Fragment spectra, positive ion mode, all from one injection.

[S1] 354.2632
major (>30%): [182.1183 [C10H16NO2+], 200.1282 [C10H18NO3+], 312.2529 [C18H34NO3+ loss of C2H2O]]
moderate (5-30%): [109.1003 [C8H13+], 119.0505, 119.0834, 136.1104, 137.0964 [C9H13O+], 147.0860, 154.1217 [C9H16NO+], 155.1134, 161.0979, 164.1077 [C10H14NO+], 165.0921, 183.1018 [C10H15O3+], 201.1307, 224.1292, 242.1412, 294.2409, 313.2631]
minor (<5%): [123.0829, 133.0692, 138.0969, 149.0636, 178.1217, 180.0412, 197.1387, 206.1173]
-> Composition C20H36NO4+; not identified further. A better scan would help confirm this. Confidence 0.96. It comes off at 8.5 min.

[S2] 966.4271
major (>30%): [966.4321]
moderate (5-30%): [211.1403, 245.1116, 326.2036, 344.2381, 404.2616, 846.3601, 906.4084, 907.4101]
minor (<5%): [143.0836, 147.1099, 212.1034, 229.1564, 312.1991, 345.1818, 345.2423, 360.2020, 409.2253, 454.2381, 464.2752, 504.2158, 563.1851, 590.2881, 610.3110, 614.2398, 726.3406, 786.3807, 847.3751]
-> Precursor loses C2H4O2 to 906.4084. No formula scored well. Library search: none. It comes off at 7.8 min.

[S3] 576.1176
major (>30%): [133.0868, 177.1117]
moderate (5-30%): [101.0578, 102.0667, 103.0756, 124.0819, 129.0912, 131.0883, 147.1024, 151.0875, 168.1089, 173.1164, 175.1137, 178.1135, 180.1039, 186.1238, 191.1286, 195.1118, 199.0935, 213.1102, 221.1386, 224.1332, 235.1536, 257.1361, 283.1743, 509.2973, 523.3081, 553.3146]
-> By mass alone: 129.0912 C7H13O2+, 103.0756 C5H11O2+. No formula scored well. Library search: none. It comes off at 7.0 min.

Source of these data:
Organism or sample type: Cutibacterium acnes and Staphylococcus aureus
Acquired on: maXis
Setting: anaerobic
Strain: KPA171202 and JE2
Medium: BHI with XAD16
Method: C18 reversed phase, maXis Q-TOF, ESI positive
Extract: methanol-water (4:1)
Material: culture XAD16 extract
Treatment: coculture
Data set: C.acnes and S.aureus BHI coculture Pre XAD
Tags: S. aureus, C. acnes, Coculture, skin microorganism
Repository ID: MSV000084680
